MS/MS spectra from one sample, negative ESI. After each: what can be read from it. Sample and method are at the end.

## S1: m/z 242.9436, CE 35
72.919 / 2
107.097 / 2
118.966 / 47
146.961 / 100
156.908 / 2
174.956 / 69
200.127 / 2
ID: Reads as inorganic or metal-containing ion. This scan alone may not settle the call. (p = 0.78). tR 7.1 min.

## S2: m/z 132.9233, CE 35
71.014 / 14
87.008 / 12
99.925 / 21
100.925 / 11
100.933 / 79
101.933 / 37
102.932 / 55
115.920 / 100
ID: Reads as inorganic or metal-containing ion. (p = 0.80). tR 7.1 min.

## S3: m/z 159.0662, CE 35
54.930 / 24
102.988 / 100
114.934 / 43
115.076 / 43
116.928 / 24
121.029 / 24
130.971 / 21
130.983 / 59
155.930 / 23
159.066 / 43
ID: Composition C7H11O4-; not identified further. Much of the strong signal is not assigned to this ion. tR 7.1 min.

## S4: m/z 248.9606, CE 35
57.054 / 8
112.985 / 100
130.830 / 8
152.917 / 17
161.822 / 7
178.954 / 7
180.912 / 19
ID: Reads as inorganic or metal-containing ion. This scan alone may not settle the call. (p = 0.78). tR 7.1 min.

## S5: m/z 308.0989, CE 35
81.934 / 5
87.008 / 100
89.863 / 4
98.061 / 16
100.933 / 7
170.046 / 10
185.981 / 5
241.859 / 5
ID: [M-H]- of C11H19NO9; best candidate, uncertain: N-acetylneuraminate, CC(=O)NC1C(O)CC(O)(C(=O)O)OC1C(O)C(O)CO. Likely class: Organooxygen compounds. (p = 0.52). tR 7.1 min.
Possible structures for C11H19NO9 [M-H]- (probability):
  0.52 N-acetylneuraminate, CC(=O)NC1C(O)CC(O)(C(=O)O)OC1C(O)C(O)CO
  0.08 Aceneuramic acid, CC(=O)NC(C(O)CC(=O)C(=O)O)C(O)C(O)C(O)CO
  0.40 other
Annotated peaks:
  m/z 170.046 C7H8NO4- (loss of C4H10O5)
  m/z 98.061 C5H8NO-
  m/z 87.008 C3H3O3-

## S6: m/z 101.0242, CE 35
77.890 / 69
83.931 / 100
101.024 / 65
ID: Best ion formula, uncertain: C4H5O3-. May be an in-source fragment. The spectrum may be mixed. tR 7.1 min.

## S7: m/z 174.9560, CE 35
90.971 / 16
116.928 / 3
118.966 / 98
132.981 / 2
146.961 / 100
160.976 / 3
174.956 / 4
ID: Probably not a sample metabolite as such: calcium adduct ion, CaC3H3O6-. (p = 0.89). tR 7.1 min.

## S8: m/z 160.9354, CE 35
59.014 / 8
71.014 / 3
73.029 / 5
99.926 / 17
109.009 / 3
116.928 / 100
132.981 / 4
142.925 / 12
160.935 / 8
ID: Reads as inorganic or metal-containing ion. (p = 0.80). tR 7.1 min.

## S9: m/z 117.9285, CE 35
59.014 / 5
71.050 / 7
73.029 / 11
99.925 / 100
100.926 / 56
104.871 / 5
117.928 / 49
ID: Reads as inorganic or metal-containing ion. (p = 0.80). tR 7.1 min.

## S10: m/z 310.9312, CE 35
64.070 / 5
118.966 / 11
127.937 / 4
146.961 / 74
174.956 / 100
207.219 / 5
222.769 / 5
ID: Reads as inorganic or metal-containing ion. (p = 0.80). tR 7.1 min.

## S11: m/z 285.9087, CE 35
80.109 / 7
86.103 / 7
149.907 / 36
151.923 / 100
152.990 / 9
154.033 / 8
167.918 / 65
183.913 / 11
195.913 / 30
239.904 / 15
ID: Reads as inorganic or metal-containing ion. (p = 0.80). tR 7.1 min.

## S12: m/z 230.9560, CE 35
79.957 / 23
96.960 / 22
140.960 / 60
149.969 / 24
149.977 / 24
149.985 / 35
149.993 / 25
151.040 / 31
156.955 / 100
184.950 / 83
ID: Reads as inorganic or metal-containing ion. (p = 0.80). tR 7.1 min.

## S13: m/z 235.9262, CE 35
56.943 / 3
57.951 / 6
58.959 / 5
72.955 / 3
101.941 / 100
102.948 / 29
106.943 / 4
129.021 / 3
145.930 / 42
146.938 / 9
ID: Reads as inorganic or metal-containing ion. (p = 0.80). tR 7.1 min.

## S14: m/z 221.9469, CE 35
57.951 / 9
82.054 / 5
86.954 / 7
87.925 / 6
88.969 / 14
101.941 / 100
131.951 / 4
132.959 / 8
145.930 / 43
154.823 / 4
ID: Reads as inorganic or metal-containing ion. (p = 0.80). tR 7.1 min.

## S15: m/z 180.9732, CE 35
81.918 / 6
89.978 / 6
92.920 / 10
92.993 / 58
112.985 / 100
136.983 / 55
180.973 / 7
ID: [M-H+HCOONa]- of C2HF3O2, probably Trifluoroacetic acid, O=C(O)C(F)(F)F. This ion alone may not settle the call. (p = 0.71) The spectrum may be mixed. tR 7.1 min.
Annotated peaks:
  m/z 180.973 C3HF3NaO4- (precursor)
  m/z 136.983 C2HF3NaO2- (loss of CO2)
  m/z 112.985 C2F3O2- (loss of CHNaO2)

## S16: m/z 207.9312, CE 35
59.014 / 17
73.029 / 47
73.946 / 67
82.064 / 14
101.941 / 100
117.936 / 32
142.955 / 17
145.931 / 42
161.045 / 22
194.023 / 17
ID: Probably not a sample metabolite as such: iron adduct ion, FeC3H4O7-. (p = 0.71). tR 7.1 min.

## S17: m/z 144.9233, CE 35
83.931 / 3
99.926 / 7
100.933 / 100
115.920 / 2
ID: Reads as inorganic or metal-containing ion. (p = 0.80). tR 7.1 min.

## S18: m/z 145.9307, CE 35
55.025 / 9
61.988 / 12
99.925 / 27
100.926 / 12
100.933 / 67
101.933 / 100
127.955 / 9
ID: Reads as inorganic or metal-containing ion. (p = 0.80). tR 7.1 min.

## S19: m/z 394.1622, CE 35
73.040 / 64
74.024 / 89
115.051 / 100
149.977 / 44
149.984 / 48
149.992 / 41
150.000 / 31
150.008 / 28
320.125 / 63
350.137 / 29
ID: Composition C18H24N3O7-; not identified further. This scan alone may not settle the call. (p = 0.98). tR 7.1 min.
Annotated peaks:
  m/z 320.125 C15H18N3O5- (loss of C3H6O2)
  m/z 115.051 C4H7N2O2-
  m/z 74.024 C2H4NO2-
  m/z 73.040 C2H5N2O-

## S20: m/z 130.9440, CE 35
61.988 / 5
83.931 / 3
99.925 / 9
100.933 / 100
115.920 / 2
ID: Reads as inorganic or metal-containing ion. (p = 0.80). tR 7.2 min.

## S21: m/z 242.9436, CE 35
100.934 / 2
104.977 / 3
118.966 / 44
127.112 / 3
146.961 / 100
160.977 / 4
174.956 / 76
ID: Reads as inorganic or metal-containing ion. This scan alone may not settle the call. (p = 0.78). tR 7.2 min.

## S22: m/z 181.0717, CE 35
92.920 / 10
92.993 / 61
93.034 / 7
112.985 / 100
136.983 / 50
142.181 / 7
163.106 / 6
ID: Best ion formula, uncertain: C6H13O6-. Much of the strong signal is not assigned to this ion. The spectrum may be mixed. tR 7.2 min.

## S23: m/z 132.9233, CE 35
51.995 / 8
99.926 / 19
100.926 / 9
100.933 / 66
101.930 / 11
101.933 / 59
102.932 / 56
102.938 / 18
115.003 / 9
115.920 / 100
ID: Reads as inorganic or metal-containing ion. (p = 0.80). tR 7.2 min.

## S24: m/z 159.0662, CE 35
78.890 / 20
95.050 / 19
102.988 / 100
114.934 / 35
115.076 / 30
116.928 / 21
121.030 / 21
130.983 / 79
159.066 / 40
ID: Best ion formula, uncertain: C7H11O4-. This scan alone may not settle the call. Much of the strong signal is not assigned to this ion. tR 7.2 min.

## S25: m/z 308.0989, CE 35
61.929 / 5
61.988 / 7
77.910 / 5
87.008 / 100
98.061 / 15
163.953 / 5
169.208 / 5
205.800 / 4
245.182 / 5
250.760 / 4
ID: [M-H]- of C11H19NO9, probably N-acetylneuraminate, CC(=O)NC1C(O)CC(O)(C(=O)O)OC1C(O)C(O)CO. This scan alone may not settle the call. (p = 0.75). tR 7.2 min.
Possible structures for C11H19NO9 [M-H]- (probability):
  0.75 N-acetylneuraminate, CC(=O)NC1C(O)CC(O)(C(=O)O)OC1C(O)C(O)CO
  0.05 Aceneuramic acid, CC(=O)NC(C(O)CC(=O)C(=O)O)C(O)C(O)C(O)CO
  0.20 other
Annotated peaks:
  m/z 98.061 C5H8NO-
  m/z 87.008 C3H3O3-

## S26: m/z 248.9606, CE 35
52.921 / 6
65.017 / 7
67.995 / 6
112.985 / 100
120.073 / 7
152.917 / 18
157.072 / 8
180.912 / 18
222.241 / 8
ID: Reads as inorganic or metal-containing ion. This scan alone may not settle the call. (p = 0.78). tR 7.2 min.

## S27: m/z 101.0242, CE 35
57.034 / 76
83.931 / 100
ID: Best ion formula, uncertain: C4H5O3-. May be an in-source fragment. The spectrum may be mixed. tR 7.2 min.

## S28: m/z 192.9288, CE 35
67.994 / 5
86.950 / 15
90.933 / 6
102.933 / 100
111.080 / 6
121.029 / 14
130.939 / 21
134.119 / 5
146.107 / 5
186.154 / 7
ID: Reads as inorganic or metal-containing ion. (p = 0.80) The spectrum may be mixed. tR 7.2 min.

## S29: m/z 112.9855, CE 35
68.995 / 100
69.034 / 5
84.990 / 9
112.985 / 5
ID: [M-H]- of C2HF3O2, probably Trifluoroacetic acid, O=C(O)C(F)(F)F. (p = 0.81). tR 7.2 min.
Possible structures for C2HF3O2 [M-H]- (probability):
  0.81 Trifluoroacetic acid, O=C(O)C(F)(F)F
  0.19 other
Annotated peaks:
  m/z 112.985 C2F3O2- (precursor)
  m/z 84.990 CF3O- (loss of CO)
  m/z 68.995 CF3- (loss of CO2)

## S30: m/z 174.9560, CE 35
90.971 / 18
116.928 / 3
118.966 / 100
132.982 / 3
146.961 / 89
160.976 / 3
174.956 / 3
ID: Probably not a sample metabolite as such: calcium adduct ion, CaC3H3O6-. (p = 0.89). tR 7.2 min.

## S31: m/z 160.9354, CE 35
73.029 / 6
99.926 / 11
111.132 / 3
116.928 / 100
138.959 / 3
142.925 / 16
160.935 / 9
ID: Reads as inorganic or metal-containing ion. (p = 0.80). tR 7.2 min.

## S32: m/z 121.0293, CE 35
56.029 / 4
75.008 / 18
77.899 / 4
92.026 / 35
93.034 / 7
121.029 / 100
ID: Tentatively 4-hydroxybenzaldehyde, O=Cc1ccc(O)cc1 or a related isomer (C7H6O2, [M-H]-). Likely class: Organooxygen compounds. (p = 0.64). tR 7.2 min.
Possible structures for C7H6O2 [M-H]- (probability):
  0.49 4-hydroxybenzaldehyde, O=Cc1ccc(O)cc1
  0.18 3-Hydroxybenzaldehyde, O=Cc1cccc(O)c1
  0.04 3-(hydroxymethylidene)cyclopenta-1,4-diene-1-carbaldehyde, O=CC1=CC(=CO)C=C1
  0.29 other
Annotated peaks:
  m/z 121.029 C7H5O2- (precursor)
  m/z 93.034 C6H5O- (loss of CO)
  m/z 92.026 C6H4O-•

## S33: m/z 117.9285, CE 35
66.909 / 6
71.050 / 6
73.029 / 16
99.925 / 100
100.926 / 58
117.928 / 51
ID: Reads as inorganic or metal-containing ion. (p = 0.80). tR 7.2 min.

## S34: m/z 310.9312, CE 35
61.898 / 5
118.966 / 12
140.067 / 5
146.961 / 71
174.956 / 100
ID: Reads as inorganic or metal-containing ion. (p = 0.80). tR 7.2 min.

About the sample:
Organism: Homo sapiens
Mass spectrometer: Thermo Fusion Tribrid Orbitrap
Study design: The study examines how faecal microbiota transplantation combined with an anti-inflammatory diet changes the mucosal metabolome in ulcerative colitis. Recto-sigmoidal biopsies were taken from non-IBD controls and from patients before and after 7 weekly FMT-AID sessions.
Clinical group: non-IBD control
Material: colon biopsy
Treatment: none (non-IBD control)
Run details: chromatography: Reversed phase; ACQUITY UPLC CSH C18 (100 x 1 mm, 1.7 um); factor: Control
Project: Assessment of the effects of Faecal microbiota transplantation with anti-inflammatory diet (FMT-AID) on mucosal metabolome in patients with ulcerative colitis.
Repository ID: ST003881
